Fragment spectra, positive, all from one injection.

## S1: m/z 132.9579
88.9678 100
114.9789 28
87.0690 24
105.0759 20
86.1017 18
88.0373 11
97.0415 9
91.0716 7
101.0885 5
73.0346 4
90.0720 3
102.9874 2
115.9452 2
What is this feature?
Reads as inorganic or metal-containing ion. This scan alone may not settle the call. (p = 0.76). Eluted at 7.1 min.

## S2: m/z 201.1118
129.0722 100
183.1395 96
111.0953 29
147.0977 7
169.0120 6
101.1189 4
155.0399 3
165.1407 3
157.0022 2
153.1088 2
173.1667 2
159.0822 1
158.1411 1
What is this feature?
Ion formula probably C10H17O4+. This scan alone may not settle the call. Much of the strong signal is not assigned to this ion. Eluted at 7.2 min.

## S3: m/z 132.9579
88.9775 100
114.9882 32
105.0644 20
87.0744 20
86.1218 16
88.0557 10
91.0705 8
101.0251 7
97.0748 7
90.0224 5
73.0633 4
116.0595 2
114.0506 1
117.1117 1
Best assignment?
Reads as inorganic or metal-containing ion. This scan alone may not settle the call. (p = 0.76). Eluted at 7.1 min.

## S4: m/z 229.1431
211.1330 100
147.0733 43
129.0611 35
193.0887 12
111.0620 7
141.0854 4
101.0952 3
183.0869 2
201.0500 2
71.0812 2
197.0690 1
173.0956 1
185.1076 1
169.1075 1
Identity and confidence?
Likely formula C12H20O4 ([M+H]+, ion C12H21O4+). (p = 0.72). Eluted at 7.2 min.
Peaks:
  211.1330: C12H19O3+ (loss of H2O)

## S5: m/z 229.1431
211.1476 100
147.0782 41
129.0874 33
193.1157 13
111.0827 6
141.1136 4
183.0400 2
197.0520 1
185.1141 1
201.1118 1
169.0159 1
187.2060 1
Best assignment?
Ion formula probably C12H21O4+. This scan alone may not settle the call. Much of the strong signal is not assigned to this ion. Eluted at 7.2 min.

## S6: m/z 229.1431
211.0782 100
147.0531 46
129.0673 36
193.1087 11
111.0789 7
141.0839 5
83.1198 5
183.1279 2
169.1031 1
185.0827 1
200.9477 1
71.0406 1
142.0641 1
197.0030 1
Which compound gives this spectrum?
Ion formula probably C12H21O4+. This scan alone may not settle the call. Much of the strong signal is not assigned to this ion. Eluted at 7.1 min.

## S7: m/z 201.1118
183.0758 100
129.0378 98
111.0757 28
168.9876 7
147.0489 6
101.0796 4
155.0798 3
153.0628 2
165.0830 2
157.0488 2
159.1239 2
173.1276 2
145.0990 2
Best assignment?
Ion formula probably C10H17O4+. This scan alone may not settle the call. Much of the strong signal is not assigned to this ion. Eluted at 7.2 min.

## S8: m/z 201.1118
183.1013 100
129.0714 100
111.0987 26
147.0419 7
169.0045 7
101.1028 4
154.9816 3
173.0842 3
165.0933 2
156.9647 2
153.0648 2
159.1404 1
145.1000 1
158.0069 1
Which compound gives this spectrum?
Ion formula probably C10H17O4+. This scan alone may not settle the call. (p = 0.79). Eluted at 7.1 min.
Peaks:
  129.0714: C10H9+ (loss of H8O4)
  183.1013: C10H15O3+ (loss of H2O)

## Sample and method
Species: Homo sapiens
Instrument: LTQ Orbitrap Velos (Thermo Scientific)
Preparation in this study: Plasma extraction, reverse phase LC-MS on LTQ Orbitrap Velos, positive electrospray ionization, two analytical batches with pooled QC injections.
Run details: material: maternal plasma
Dataset: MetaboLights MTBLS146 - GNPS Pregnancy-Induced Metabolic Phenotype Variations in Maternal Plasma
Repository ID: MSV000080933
